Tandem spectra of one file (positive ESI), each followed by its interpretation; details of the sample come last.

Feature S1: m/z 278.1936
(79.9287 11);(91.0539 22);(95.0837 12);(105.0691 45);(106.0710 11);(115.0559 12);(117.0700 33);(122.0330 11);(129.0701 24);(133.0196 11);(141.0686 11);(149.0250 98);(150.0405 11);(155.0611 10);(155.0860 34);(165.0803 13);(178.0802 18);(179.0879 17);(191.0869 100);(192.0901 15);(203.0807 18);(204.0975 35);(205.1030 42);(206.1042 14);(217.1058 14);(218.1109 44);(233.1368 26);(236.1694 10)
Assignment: Small ions: 117.0700 C9H9+, 105.0691 C8H9+, 91.0539 C7H7+. Possible markers: 91.0539 (benzyl or tropylium). Elutes at 8.5 min.

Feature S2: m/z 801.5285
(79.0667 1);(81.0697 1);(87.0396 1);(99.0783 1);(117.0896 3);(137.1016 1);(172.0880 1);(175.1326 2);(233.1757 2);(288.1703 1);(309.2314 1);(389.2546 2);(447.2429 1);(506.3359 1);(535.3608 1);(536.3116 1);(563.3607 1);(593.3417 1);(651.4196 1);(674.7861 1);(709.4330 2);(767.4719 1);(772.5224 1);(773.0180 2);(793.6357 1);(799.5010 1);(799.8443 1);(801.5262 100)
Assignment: Small ions: 81.0697 C6H9+. Elutes at 8.8 min.

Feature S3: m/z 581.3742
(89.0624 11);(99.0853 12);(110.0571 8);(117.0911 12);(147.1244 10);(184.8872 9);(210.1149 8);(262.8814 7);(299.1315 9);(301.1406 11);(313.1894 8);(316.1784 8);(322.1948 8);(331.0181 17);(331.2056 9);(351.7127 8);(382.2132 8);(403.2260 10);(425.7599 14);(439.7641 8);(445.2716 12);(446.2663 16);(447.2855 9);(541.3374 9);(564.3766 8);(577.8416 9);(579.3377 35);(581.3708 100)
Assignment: Small ions: 147.1244 C5H15N4O+, 117.0911 C6H13O2+. Elutes at 8.9 min.

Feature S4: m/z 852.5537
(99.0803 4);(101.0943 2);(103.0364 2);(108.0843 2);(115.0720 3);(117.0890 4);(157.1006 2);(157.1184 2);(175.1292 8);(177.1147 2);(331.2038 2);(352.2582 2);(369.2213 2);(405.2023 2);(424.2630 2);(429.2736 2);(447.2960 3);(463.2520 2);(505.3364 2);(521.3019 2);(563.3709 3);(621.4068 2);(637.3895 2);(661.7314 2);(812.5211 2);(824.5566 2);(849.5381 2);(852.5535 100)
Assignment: Losses from the precursor: CO to 824.5566. Small ions: 157.1006 C12H13+. Elutes at 9.0 min.

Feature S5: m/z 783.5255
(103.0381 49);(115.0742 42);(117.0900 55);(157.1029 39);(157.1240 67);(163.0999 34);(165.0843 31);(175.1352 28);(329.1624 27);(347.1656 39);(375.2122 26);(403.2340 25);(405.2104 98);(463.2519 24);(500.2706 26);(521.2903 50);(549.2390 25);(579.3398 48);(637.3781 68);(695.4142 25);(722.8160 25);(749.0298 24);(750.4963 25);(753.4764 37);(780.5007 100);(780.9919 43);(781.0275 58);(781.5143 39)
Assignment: Small ions: 103.0381 C4H7O3+. Elutes at 8.7 min.

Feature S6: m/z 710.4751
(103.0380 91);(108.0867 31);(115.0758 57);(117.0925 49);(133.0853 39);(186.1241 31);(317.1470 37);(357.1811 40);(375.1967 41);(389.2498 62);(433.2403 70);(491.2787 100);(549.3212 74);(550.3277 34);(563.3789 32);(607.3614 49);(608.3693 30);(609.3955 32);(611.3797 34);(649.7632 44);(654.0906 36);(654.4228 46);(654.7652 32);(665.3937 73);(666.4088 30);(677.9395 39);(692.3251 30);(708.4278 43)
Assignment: Small ions: 115.0758 C6H11O2+, 103.0380 C4H7O3+. Elutes at 8.6 min.

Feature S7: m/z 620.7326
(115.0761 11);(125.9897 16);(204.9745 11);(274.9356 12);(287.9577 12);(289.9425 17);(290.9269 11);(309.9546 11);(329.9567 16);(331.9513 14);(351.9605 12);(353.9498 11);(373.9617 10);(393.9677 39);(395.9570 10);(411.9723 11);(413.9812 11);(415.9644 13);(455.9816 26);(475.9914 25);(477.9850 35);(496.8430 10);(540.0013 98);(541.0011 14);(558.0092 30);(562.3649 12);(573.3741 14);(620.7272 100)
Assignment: Reads as inorganic or metal-containing ion. Confidence 0.80. Elutes at 8.6 min.

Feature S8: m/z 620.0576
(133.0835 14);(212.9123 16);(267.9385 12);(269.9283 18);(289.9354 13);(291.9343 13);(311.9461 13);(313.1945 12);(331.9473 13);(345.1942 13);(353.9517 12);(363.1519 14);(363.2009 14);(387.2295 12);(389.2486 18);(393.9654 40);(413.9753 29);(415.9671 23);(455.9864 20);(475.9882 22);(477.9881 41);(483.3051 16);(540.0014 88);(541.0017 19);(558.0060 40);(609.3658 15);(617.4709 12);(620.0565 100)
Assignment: Reads as inorganic or metal-containing ion. A better scan would help confirm this. Confidence 0.78. Elutes at 8.9 min.

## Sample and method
Sample origin: Mus musculus
Instrument: maXis
Treatment: 6SL in drinking water
Time: day after treatment: d16
Treatment stage: Post-treatment
Material: feces
Method: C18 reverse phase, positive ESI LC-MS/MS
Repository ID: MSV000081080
